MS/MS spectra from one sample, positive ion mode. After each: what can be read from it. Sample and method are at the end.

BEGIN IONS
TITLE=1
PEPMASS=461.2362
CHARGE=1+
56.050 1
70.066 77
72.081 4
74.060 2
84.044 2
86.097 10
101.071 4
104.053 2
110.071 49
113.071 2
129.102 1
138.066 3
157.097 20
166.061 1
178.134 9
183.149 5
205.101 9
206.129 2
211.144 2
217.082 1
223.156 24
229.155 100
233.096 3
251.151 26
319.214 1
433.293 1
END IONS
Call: Small ions: 157.097 C7H13N2O2+, 110.071 C5H8N3+, 86.097 C5H12N+, 70.066 C4H8N+. Candidate ion formulas, none certain: C18H33N6O8+ (98% of fragment height). tR 281 s.

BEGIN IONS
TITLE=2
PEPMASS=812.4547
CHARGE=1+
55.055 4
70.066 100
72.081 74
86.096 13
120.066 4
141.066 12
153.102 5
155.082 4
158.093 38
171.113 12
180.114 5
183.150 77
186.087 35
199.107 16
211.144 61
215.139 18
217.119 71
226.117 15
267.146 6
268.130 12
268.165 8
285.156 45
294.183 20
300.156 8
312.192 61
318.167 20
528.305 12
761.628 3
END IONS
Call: Tentative composition C36H62N9O12+. Confidence 0.74. tR 282 s.
Assigned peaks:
- 55.055: C4H7+
- 70.066: C4H8N+
- 72.081: C4H10N+
- 86.096: C5H12N+
- 141.066: C6H9N2O2+
- 153.102: C8H13N2O+
- 155.082: C7H11N2O2+
- 158.093: C6H12N3O2+
- 171.113: C8H15N2O2+
- 180.114: C9H14N3O+
- 183.150: C10H19N2O+
- 186.087: C7H12N3O3+
- 199.107: C9H15N2O3+
- 211.144: C11H19N2O2+
- 215.139: C10H19N2O3+
- 217.119: C9H17N2O4+
- 226.117: C8H14N6O2+•
- 267.146: C12H19N4O3+
- 268.165: C13H22N3O3+
- 294.183: C17H26O4+•
- 312.192: C15H26N3O4+

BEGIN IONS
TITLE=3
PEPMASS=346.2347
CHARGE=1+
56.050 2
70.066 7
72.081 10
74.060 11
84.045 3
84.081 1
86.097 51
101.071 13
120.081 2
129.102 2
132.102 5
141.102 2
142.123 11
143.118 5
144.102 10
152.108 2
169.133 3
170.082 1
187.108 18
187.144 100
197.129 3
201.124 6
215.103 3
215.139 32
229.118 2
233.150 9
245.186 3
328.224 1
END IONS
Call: Tentatively Thr-Ile-Leu, CCC(C)C(NC(=O)C(N)C(C)O)C(=O)NC(CC(C)C)C(=O)O or a related isomer (C16H31N3O5, [M+H]+). Likely class: Polypeptides. Confidence 0.51. tR 282 s.
Assigned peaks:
- 70.066: C4H8N+
- 72.081: C4H10N+
- 74.060: C3H8NO+
- 86.097: C5H12N+
- 101.071: C4H9N2O+
- 132.102: C6H14NO2+
- 142.123: C8H16NO+
- 143.118: C7H15N2O+
- 144.102: C7H14NO2+
- 187.108: C8H15N2O3+
- 187.144: C9H19N2O2+
- 201.124: C9H17N2O3+
- 215.139: C10H19N2O3+
- 233.150: C10H21N2O4+
Candidates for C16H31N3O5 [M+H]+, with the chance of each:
- Thr-Ile-Leu, CCC(C)C(NC(=O)C(N)C(C)O)C(=O)NC(CC(C)C)C(=O)O: 0.08
- Thr-Ile-Ile, CCC(C)C(NC(=O)C(NC(=O)C(N)C(C)O)C(C)CC)C(=O)O: 0.05
- Thr-Leu-Leu, CC(C)CC(NC(=O)C(CC(C)C)NC(=O)C(N)C(C)O)C(=O)O: 0.05
- Thr-Leu-Ile, CCC(C)C(NC(=O)C(CC(C)C)NC(=O)C(N)C(C)O)C(=O)O: 0.04
- none of these: 0.78

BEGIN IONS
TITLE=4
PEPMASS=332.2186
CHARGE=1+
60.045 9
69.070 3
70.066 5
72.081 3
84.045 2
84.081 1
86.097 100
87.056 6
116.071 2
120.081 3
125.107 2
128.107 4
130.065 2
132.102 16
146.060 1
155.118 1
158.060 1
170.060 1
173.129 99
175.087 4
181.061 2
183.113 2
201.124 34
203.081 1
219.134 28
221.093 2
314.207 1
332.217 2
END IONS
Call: Tentatively Leu-Ser-Ile, CCC(C)C(NC(=O)C(CO)NC(=O)C(N)CC(C)C)C(=O)O or a related isomer (C15H29N3O5, [M+H]+). Confidence 0.51. tR 283 s.
Assigned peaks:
- 60.045: C2H6NO+
- 70.066: C4H8N+
- 86.097: C5H12N+
- 87.056: C3H7N2O+
- 128.107: C7H14NO+
- 132.102: C6H14NO2+
- 173.129: C8H17N2O2+
- 201.124: C9H17N2O3+
- 219.134: C9H19N2O4+
- 332.217: C15H30N3O5+ (precursor)
Candidates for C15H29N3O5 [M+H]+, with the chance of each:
- Ile-Ser-Ile, CCC(C)C(N)C(=O)NC(CO)C(=O)NC(C(=O)O)C(C)CC: 0.11
- Leu-Ser-Leu, CC(C)CC(N)C(=O)NC(CO)C(=O)NC(CC(C)C)C(=O)O: 0.06
- Ile-Ser-Leu, CCC(C)C(N)C(=O)NC(CO)C(=O)NC(CC(C)C)C(=O)O: 0.04
- Leu-Ser-Ile, CCC(C)C(NC(=O)C(CO)NC(=O)C(N)CC(C)C)C(=O)O: 0.04
- none of these: 0.75

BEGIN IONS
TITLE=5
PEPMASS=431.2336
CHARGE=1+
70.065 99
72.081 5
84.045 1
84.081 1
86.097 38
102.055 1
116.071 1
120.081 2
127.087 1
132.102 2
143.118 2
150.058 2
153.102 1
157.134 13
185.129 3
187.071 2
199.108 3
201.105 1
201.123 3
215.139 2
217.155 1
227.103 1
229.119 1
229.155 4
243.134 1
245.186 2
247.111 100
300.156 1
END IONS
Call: Tentatively CSCCC(NC(=O)C1CCCN1C(=O)C(CC(C)C)NC(=O)C(C)N)C(=O)O or a related isomer (C19H34N4O5S, [M+H]+). Confidence 0.52. tR 283 s.
Assigned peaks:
- 70.065: C4H8N+
- 72.081: C4H10N+
- 86.097: C5H12N+
- 157.134: C8H17N2O+
- 229.155: C11H21N2O3+
- 247.111: C10H19N2O3S+
Candidates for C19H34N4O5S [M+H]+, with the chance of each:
- CCC(C)C(NC(=O)C(C)N)C(=O)N1CCCC1C(=O)NC(CCSC)C(=O)O: 0.26
- CSCCC(NC(=O)C1CCCN1C(=O)C(CC(C)C)NC(=O)C(C)N)C(=O)O: 0.16
- none of these: 0.58

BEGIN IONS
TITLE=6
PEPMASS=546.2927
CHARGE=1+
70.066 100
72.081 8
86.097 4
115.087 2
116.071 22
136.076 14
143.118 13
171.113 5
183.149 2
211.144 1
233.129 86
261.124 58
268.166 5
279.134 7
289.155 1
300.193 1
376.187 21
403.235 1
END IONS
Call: Tentatively CC(N)C(=O)NC(C(=O)N1CCCC1C(=O)NC(Cc1ccc(O)cc1)C(=O)N1CCCC1C(=O)O)C(C)C or a related isomer (C27H39N5O7, [M+H]+). Confidence 0.58. tR 287 s.
Assigned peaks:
- 70.066: C4H8N+
- 72.081: C4H10N+
- 116.071: C5H10NO2+
- 136.076: C8H10NO+
- 143.118: C7H15N2O+
- 171.113: C8H15N2O2+
- 233.129: C13H17N2O2+
- 261.124: C14H17N2O3+
- 268.166: C13H22N3O3+
- 279.134: C14H19N2O4+
- 376.187: C19H26N3O5+
Candidates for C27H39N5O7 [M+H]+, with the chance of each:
- CC(N)C(=O)NC(C(=O)N1CCCC1C(=O)NC(Cc1ccc(O)cc1)C(=O)N1CCCC1C(=O)O)C(C)C: 0.58
- none of these: 0.42

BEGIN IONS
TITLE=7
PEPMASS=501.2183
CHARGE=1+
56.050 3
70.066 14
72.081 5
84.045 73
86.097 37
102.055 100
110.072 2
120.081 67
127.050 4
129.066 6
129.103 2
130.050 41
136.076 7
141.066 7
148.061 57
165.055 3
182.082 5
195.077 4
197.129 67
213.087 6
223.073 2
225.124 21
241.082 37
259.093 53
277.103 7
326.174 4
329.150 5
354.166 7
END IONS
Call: C21H33N4O10+; most likely C21H32N4O10 as [M+H]+. No structure assigned. Confidence 0.88. tR 289 s.
Assigned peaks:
- 70.066: C4H8N+
- 72.081: C4H10N+
- 84.045: C4H6NO+
- 86.097: C5H12N+
- 102.055: C4H8NO2+
- 120.081: C8H10N+
- 129.066: C5H9N2O2+
- 130.050: C5H8NO3+
- 136.076: C8H10NO+
- 141.066: C6H9N2O2+
- 148.061: C5H10NO4+
- 182.082: C9H12NO3+
- 195.077: C9H11N2O3+
- 197.129: C10H17N2O2+
- 213.087: C9H13N2O4+
- 225.124: C11H17N2O3+
- 241.082: C10H13N2O5+
- 259.093: C10H15N2O6+
- 277.103: C10H17N2O7+
- 329.150: C18H21N2O4+
- 354.166: C16H24N3O6+
Candidates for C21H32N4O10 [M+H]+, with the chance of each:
- CC(C)CC(NC(=O)C1CCC(=O)N1)C(=O)NC(CCC(=O)O)C(=O)NC(CCC(=O)O)C(=O)O (in silico): 0.13
- CCC(C)C(NC(=O)C1CCC(=O)N1)C(=O)NC(CCC(=O)O)C(=O)NC(CCC(=O)O)C(=O)O (in silico): 0.05
- none of these: 0.82

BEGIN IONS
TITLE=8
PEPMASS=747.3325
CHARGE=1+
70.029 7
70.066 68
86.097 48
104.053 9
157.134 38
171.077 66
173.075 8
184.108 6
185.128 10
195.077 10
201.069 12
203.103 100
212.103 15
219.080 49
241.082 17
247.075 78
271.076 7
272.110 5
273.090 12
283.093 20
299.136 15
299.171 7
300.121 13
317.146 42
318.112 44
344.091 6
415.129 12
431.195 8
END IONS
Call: Small ions: 171.077 C7H11N2O3+, 157.134 C8H17N2O+, 86.097 C5H12N+, 70.066 C4H8N+, 70.029 C3H4NO+. tR 289 s.

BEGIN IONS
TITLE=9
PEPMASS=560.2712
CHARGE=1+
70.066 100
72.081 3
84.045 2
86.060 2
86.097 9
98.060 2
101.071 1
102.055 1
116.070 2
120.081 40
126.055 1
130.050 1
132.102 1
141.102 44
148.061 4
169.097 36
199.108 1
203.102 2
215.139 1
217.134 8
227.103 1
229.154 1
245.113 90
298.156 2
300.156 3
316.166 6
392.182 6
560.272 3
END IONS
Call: Likely CC(N)C(=O)N1CCCC1C(=O)NC(Cc1ccccc1)C(=O)N1CCCC1C(=O)NC(CCC(=O)O)C(=O)O or a close isomer (C27H37N5O8, [M+H]+). Confidence 0.77. tR 289 s.
Assigned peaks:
- 70.066: C4H8N+
- 86.097: C5H12N+
- 120.081: C8H10N+
- 141.102: C7H13N2O+
- 148.061: C5H10NO4+
- 169.097: C8H13N2O2+
- 217.134: C13H17N2O+
- 245.113: C10H17N2O5+
- 316.166: C17H22N3O3+
- 392.182: C19H26N3O6+
- 560.272: C27H38N5O8+ (precursor)
Candidates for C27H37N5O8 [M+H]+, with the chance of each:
- CC(N)C(=O)N1CCCC1C(=O)NC(Cc1ccccc1)C(=O)N1CCCC1C(=O)NC(CCC(=O)O)C(=O)O: 0.77
- none of these: 0.23

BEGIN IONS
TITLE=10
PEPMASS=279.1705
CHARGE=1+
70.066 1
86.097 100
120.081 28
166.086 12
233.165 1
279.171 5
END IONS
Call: Tentatively H-Leu-Phe-OH, CC(C)CC(N)C(=O)NC(Cc1ccccc1)C(=O)O or a related isomer (C15H22N2O3, [M+H]+). Confidence 0.53. tR 290 s.
Assigned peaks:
- 86.097: C5H12N+
- 120.081: C8H10N+
- 166.086: C9H12NO2+
- 279.171: C15H23N2O3+ (precursor)
Candidates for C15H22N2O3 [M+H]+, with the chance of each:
- H-Leu-Phe-OH, CC(C)CC(N)C(=O)NC(Cc1ccccc1)C(=O)O: 0.53
- H-Ile-Phe, CCC(C)C(N)C(=O)NC(Cc1ccccc1)C(=O)O: 0.06
- none of these: 0.41

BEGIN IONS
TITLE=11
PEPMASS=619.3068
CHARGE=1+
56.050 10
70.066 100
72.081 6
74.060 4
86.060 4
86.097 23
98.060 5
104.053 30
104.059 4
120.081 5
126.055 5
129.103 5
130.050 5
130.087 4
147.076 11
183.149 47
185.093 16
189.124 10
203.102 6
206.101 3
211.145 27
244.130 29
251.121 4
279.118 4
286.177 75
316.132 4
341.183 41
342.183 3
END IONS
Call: Small ions: 147.076 C5H11N2O3+, 129.103 C6H13N2O+, 120.081 C8H10N+, 86.097 C5H12N+, 72.081 C4H10N+, 70.066 C4H8N+, 56.050 C3H6N+. tR 290 s.

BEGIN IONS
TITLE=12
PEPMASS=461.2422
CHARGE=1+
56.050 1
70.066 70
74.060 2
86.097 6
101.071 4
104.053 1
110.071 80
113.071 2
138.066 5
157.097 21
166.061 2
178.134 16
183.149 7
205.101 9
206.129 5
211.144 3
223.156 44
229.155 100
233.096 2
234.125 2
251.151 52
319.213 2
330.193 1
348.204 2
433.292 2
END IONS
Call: Tentative composition C20H37N4O6S+. A better scan would help confirm this. Confidence 0.89. tR 290 s.
Assigned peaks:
- 70.066: C4H8N+
- 86.097: C5H12N+
- 110.071: C5H8N3+
- 138.066: C6H8N3O+
- 157.097: C7H13N2O2+
- 178.134: C10H16N3+
- 183.149: C10H19N2O+
- 206.129: C11H16N3O+
- 223.156: C11H19N4O+
- 229.155: C11H21N2O3+
- 251.151: C12H19N4O2+

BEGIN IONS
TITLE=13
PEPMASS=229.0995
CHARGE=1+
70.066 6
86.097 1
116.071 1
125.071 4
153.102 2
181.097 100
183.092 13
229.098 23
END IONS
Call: Tentatively cyclo(methionylpropyl), CSCCC1NC(=O)C2CCCN2C1=O or a related isomer (C10H16N2O2S, [M+H]+). Confidence 0.58. tR 293 s.
Assigned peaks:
- 70.066: C4H8N+
- 125.071: C6H9N2O+
- 181.097: C9H13N2O2+
Candidates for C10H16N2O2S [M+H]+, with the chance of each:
- cyclo(methionylpropyl), CSCCC1NC(=O)C2CCCN2C1=O: 0.58
- none of these: 0.42

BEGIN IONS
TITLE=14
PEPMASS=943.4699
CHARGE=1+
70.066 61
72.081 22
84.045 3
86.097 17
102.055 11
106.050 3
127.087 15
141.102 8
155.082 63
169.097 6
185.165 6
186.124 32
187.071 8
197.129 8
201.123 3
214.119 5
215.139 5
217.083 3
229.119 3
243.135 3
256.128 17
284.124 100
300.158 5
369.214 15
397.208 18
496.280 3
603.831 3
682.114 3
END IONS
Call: C40H67N10O16+; most likely C40H66N10O16 as [M+H]+. No structure assigned. Confidence 0.74. tR 293 s.
Assigned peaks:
- 70.066: C4H8N+
- 72.081: C4H10N+
- 86.097: C5H12N+
- 102.055: C4H8NO2+
- 127.087: C6H11N2O+
- 141.102: C7H13N2O+
- 155.082: C7H11N2O2+
- 169.097: C8H13N2O2+
- 185.165: C10H21N2O+
- 186.124: C8H16N3O2+
- 187.071: C7H11N2O4+
- 197.129: C10H17N2O2+
- 214.119: C9H16N3O3+
- 215.139: C10H19N2O3+
- 256.128: C9H16N6O3+•
- 284.124: C12H18N3O5+
- 300.158: C14H18N7O+

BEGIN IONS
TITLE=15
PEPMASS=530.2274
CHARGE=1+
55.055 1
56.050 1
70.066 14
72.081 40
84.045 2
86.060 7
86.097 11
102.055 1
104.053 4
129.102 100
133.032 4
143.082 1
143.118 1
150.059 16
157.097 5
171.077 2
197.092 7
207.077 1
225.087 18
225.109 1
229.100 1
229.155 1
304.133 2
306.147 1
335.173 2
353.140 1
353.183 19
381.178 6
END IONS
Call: Small ions: 129.102 C6H13N2O+, 86.097 C5H12N+, 86.060 C4H8NO+, 72.081 C4H10N+, 70.066 C4H8N+. tR 294 s.

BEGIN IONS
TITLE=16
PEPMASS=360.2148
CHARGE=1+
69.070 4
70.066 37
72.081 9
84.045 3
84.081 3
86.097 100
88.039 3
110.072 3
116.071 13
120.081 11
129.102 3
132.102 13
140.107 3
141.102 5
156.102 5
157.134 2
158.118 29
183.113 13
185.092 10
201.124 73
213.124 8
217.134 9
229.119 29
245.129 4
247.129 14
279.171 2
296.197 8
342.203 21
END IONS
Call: Tentatively Leu-Asp-Ile, CCC(C)C(NC(=O)C(CC(=O)O)NC(=O)C(N)CC(C)C)C(=O)O or a related isomer (C16H29N3O6, [M+H]+). Confidence 0.51. tR 295 s.
Assigned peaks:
- 70.066: C4H8N+
- 72.081: C4H10N+
- 86.097: C5H12N+
- 116.071: C5H10NO2+
- 120.081: C8H10N+
- 132.102: C6H14NO2+
- 141.102: C7H13N2O+
- 156.102: C8H14NO2+
- 158.118: C8H16NO2+
- 183.113: C9H15N2O2+
- 185.092: C8H13N2O3+
- 201.124: C9H17N2O3+
- 213.124: C10H17N2O3+
- 217.134: C13H17N2O+
- 229.119: C10H17N2O4+
- 245.129: C14H17N2O2+
- 247.129: C10H19N2O5+
- 296.197: C15H26N3O3+
- 342.203: C16H28N3O5+
Candidates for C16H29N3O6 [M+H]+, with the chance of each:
- Ile-Asp-Ile, CCC(C)C(N)C(=O)NC(CC(=O)O)C(=O)NC(C(=O)O)C(C)CC: 0.13
- Leu-Asp-Ile, CCC(C)C(NC(=O)C(CC(=O)O)NC(=O)C(N)CC(C)C)C(=O)O: 0.08
- Ile-Asp-Leu, CCC(C)C(N)C(=O)NC(CC(=O)O)C(=O)NC(CC(C)C)C(=O)O: 0.06
- Leu-Asp-Leu, CC(C)CC(N)C(=O)NC(CC(=O)O)C(=O)NC(CC(C)C)C(=O)O: 0.06
- none of these: 0.67

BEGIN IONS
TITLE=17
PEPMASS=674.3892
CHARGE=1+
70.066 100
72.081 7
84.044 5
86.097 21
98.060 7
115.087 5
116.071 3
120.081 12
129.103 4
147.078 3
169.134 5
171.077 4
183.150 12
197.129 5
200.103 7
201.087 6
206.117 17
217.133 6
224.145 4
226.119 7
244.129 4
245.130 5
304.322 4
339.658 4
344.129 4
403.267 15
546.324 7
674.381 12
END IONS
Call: Tentative composition C33H52N7O8+. Confidence 0.51. tR 296 s.
Assigned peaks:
- 70.066: C4H8N+
- 72.081: C4H10N+
- 84.044: C4H6NO+
- 86.097: C5H12N+
- 98.060: C5H8NO+
- 115.087: C5H11N2O+
- 120.081: C8H10N+
- 129.103: C6H13N2O+
- 169.134: C9H17N2O+
- 171.077: C7H11N2O3+
- 183.150: C10H19N2O+
- 197.129: C10H17N2O2+
- 200.103: C8H14N3O3+
- 201.087: C8H13N2O4+
- 206.117: C12H16NO2+
- 217.133: C13H17N2O+
- 226.119: C10H16N3O3+
- 244.129: C10H18N3O4+
- 344.129: C22H18NO3+
- 403.267: C17H35N6O5+
- 546.324: C23H44N7O8+
- 674.381: C33H52N7O8+ (precursor)

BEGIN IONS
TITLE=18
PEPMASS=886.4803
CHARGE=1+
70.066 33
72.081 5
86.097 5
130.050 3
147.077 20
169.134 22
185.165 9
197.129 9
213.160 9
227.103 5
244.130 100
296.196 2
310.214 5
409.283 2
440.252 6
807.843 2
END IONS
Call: Small ions: 169.134 C9H17N2O+, 147.077 C5H11N2O3+, 86.097 C5H12N+, 72.081 C4H10N+, 70.066 C4H8N+. tR 297 s.

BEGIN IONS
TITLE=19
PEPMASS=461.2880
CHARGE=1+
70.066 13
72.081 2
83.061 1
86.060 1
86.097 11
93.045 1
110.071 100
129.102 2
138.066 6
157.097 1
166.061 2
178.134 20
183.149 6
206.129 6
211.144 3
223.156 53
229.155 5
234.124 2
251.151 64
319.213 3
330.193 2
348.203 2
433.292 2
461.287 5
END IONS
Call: Small ions: 138.066 C6H8N3O+, 110.071 C5H8N3+, 86.097 C5H12N+, 70.066 C4H8N+. Candidate ion formulas, none certain: C23H37N6O4+ (100% of fragment height). tR 298 s.

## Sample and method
Source given for the study: 818|Bacteroides thetaiotaomicron
Instrument: Q Exactive
Preparation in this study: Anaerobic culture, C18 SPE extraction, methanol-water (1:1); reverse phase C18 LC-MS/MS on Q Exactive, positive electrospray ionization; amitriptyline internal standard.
Run details: treatment: Pickles extract; time: 72 h; medium: PSB; method: C18 reverse phase, positive mode, Q Exactive; extract: C18 SPE, methanol-water (1:1)
Study: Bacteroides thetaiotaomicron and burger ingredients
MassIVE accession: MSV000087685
